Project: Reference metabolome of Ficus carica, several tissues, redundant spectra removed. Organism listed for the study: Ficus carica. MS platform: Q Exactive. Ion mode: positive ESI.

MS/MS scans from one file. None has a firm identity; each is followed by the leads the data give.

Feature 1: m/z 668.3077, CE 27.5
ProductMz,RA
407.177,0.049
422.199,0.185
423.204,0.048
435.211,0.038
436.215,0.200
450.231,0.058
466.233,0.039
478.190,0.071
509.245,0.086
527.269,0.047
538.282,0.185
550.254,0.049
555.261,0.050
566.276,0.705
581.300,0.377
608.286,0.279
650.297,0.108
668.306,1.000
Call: Mass differences fit C2H4O2 to 608.286.

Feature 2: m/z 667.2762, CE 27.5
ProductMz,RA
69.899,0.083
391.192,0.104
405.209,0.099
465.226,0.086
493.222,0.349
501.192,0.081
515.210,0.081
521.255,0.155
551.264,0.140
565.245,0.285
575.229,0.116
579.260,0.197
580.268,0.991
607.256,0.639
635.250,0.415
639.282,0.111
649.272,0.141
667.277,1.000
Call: Mass differences fit CO to 639.282, CH4O to 635.250, C2H4O2 to 607.256. C37H39N4O8+; most likely C37H38N4O8 as [M+H]+. No structure assigned. Confidence 0.81.

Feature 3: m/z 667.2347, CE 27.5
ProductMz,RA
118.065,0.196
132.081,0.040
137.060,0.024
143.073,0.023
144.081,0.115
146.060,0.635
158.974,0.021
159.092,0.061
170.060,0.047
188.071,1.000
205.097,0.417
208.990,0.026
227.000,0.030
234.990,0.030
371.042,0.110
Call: Low-mass fragments fit 159.092 C10H11N2+, 144.081 C10H10N+, 118.065 C8H8N+.

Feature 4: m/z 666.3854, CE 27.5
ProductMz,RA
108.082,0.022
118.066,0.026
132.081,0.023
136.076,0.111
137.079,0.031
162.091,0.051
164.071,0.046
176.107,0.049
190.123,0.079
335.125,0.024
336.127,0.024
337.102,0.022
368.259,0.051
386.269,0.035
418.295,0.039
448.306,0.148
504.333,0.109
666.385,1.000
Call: Mass differences fit C6H10O5 to 504.333. Low-mass fragments fit 136.076 C8H10NO+, 132.081 C9H10N+, 118.066 C8H8N+.

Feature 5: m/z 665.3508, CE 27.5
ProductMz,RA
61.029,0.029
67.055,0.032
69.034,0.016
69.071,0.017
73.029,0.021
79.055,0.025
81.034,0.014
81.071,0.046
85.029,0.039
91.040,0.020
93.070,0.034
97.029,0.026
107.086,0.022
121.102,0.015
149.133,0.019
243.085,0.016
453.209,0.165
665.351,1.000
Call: C33H54NaO12+; most likely C33H54O12 as [M+Na]+. No structure assigned. Confidence 0.78.

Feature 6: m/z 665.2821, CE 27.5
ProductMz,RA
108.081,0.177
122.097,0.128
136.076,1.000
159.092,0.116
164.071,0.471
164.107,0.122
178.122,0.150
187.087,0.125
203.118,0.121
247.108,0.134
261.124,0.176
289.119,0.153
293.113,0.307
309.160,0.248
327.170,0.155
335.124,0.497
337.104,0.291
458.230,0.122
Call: Low-mass fragments fit 136.076 C8H10NO+, 122.097 C8H12N+, 108.081 C7H10N+. Ranked ion formulas (unconfirmed): C34H41N4O10+, score 0.11.

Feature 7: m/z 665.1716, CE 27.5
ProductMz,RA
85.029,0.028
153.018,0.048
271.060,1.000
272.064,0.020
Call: Tentatively Apigenin 7-(6''-malonylneohesperidoside), CC1OC(OC2C(Oc3cc(O)c4c(=O)cc(-c5ccc(O)cc5)oc4c3)OC(COC(=O)CC(=O)O)C(O)C2O)C(O)C(O)C1O or a related isomer (C30H32O17, [M+H]+). Confidence 0.52.
Ranked candidates for C30H32O17 [M+H]+: Apigenin 7-(6''-malonylneohesperidoside), CC1OC(OC2C(Oc3cc(O)c4c(=O)cc(-c5ccc(O)cc5)oc4c3)OC(COC(=O)CC(=O)O)C(O)C2O)C(O)C(O)C1O 0.29; something else 0.71

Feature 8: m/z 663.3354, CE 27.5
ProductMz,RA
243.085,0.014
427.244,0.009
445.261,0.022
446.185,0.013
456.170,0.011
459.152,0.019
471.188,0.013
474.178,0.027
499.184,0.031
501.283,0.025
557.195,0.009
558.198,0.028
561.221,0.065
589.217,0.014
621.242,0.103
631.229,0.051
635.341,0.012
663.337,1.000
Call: Mass differences fit CO to 635.341, C6H10O5 to 501.283.

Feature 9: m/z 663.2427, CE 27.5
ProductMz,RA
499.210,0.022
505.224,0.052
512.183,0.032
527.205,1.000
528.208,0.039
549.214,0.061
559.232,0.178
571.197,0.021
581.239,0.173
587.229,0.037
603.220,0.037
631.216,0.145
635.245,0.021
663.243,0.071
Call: Mass differences fit CH4O to 631.216. Tentative composition C35H36N4NaO8+. Class: Tetrapyrroles and derivatives. Confidence 0.79.

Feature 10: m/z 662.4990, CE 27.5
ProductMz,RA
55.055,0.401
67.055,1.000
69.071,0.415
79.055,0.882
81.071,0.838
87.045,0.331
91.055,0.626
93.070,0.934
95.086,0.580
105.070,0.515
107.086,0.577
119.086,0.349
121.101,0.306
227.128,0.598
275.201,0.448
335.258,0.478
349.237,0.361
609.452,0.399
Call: Tentative composition C39H68NO7+. Confidence 0.59.

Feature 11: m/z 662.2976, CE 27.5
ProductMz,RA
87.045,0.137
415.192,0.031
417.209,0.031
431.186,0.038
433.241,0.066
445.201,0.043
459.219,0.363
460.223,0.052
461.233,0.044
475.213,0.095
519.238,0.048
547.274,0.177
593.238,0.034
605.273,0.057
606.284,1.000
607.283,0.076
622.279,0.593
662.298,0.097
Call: Mass differences fit C8H13NO5 to 459.219. Low-mass fragments fit 87.045 C4H7O2+. Ranked ion formulas (unconfirmed): C37H44NO10+, score 0.12.

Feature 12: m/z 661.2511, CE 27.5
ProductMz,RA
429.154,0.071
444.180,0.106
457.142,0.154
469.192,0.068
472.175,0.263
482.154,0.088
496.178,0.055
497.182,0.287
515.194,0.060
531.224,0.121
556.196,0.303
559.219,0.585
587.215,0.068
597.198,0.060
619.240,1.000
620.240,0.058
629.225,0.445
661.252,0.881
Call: Mass differences fit CH4O to 629.225, C2H2O to 619.240. Ranked ion formulas (unconfirmed): C34H37N4O10+, score 0.09.

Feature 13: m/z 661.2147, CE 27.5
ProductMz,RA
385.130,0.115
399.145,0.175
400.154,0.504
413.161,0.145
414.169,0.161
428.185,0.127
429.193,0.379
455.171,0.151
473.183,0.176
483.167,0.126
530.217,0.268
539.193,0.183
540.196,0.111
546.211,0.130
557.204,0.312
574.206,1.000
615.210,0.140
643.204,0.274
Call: Mass differences fit H2O to 643.204, CH2O2 to 615.210. Ranked ion formulas (unconfirmed): C34H37N4O6S2+, score 0.13.

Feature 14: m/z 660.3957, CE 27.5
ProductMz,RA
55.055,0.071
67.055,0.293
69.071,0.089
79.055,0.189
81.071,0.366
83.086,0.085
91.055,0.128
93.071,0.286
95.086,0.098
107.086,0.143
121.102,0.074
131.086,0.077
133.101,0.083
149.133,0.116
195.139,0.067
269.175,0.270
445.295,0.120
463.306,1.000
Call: C33H58NO12+; most likely C33H54O12 as [M+NH4]+. No structure assigned. Confidence 0.81.

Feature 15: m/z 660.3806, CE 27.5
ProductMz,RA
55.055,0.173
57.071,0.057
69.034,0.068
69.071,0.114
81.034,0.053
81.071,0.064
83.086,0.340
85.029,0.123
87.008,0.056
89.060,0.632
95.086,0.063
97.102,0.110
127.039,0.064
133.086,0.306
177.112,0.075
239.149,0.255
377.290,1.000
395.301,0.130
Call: Low-mass fragments fit 133.086 C6H13O3+, 97.102 C7H13+, 89.060 C4H9O2+.
